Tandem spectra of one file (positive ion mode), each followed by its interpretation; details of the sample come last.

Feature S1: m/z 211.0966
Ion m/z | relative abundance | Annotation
195.0900 | 4.5 | 
193.1222 | 4.2 | 
153.0908 | 9.4 | C9H13O2+ (C2H2O2 lost)
150.0629 | 12.4 | 
149.0596 | 100.0 | C9H9O2+ (C2H6O2 lost)
133.1010 | 4.3 | C10H13+ (CH2O4 lost)
119.0604 | 11.5 | 
109.0649 | 4.2 | C7H9O+
107.0857 | 7.3 | C8H11+
106.0370 | 4.8 | 
105.0337 | 59.9 | C7H5O+ benzoyl
99.0443 | 5.8 | C5H7O2+
95.0495 | 11.8 | C6H7O+
94.0655 | 9.6 | 
Call: Likely 2-(2-Hydroxyethoxy)ethyl benzoate, O=C(OCCOCCO)c1ccccc1 (C11H14O4, [M+H]+). Class: Benzene and substituted derivatives. (p = 0.72). tR 183 s.
Candidates for C11H14O4 [M+H]+, with the chance of each: 2-(2-Hydroxyethoxy)ethyl benzoate, O=C(OCCOCCO)c1ccccc1, p=0.72; other, p=0.28

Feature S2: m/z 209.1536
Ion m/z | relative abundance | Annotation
209.1545 | 6.1 | C13H21O2+ precursor
191.1426 | 6.1 | C13H19O+ (H2O lost)
191.1064 | 20.4 | 
173.1324 | 6.1 | C13H17+ (2 H2O lost)
163.1115 | 13.5 | C11H15O+ (C2H6O lost)
153.0908 | 18.8 | C9H13O2+ (C4H8 lost)
151.1116 | 11.6 | C10H15O+ (C3H6O lost)
149.0596 | 100.0 | 
147.1167 | 7.8 | C11H15+ (C2H6O2 lost)
145.1010 | 13.8 | C11H13+ (C2H8O2 lost)
135.0803 | 6.3 | C9H11O+ (C4H10O lost)
133.1011 | 16.5 | C10H13+ (C3H8O2 lost)
127.1229 | 7.5 | 
123.0805 | 8.6 | C8H11O+ (C5H10O lost)
121.1012 | 7.8 | C9H13+ (C4H8O2 lost)
119.0856 | 9.4 | C9H11+ (C4H10O2 lost)
111.0806 | 6.9 | C7H11O+ (C6H10O lost)
109.1014 | 12.8 | C8H13+
109.0650 | 17.9 | C7H9O+
107.0858 | 10.4 | C8H11+
105.0701 | 9.2 | C8H9+
105.0338 | 48.6 | C7H5O+
99.0808 | 9.5 | C6H11O+
99.0444 | 21.2 | C5H7O2+
95.0495 | 15.1 | C6H7O+
93.0703 | 13.2 | C7H9+
83.0496 | 6.7 | C5H7O+
81.0704 | 7.6 | C6H9+
Call: Likely formula C13H20O2 ([M+H]+, ion C13H21O2+). (p = 0.94). tR 183 s.

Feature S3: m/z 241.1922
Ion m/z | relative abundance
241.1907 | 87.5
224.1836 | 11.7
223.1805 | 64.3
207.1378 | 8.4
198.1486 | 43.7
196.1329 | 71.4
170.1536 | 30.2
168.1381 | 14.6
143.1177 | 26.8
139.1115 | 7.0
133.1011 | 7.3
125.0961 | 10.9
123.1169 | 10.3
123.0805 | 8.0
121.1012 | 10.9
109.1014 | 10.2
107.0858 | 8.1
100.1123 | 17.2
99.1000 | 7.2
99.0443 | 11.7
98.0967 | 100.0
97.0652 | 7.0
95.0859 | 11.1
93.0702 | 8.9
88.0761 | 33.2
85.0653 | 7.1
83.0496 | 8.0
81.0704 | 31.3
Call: By mass alone: 133.1011 C10H13+, 125.0961 C8H13O+, 123.1169 C9H15+, 123.0805 C8H11O+, 121.1012 C9H13+, 109.1014 C8H13+, 107.0858 C8H11+, 100.1123 C6H14N+, 99.0443 C5H7O2+, 98.0967 C6H12N+, 97.0652 C6H9O+, 95.0859 C7H11+, 93.0702 C7H9+, 88.0761 C4H10NO+, 85.0653 C5H9O+, 83.0496 C5H7O+, 81.0704 C6H9+. No confident formula. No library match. tR 182 s.

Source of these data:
Organism listed for the study: Bike
Acquired on: Q Exactive
Study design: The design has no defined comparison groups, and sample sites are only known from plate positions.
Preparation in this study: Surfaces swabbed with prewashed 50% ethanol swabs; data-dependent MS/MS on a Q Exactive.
Sample metadata: material: swab of bike, helmet or lock surface; extract: 50% ethanol swab; setting: bike and helmet surfaces
Title: Wide MS Course Human Habitat Group 1
Accession: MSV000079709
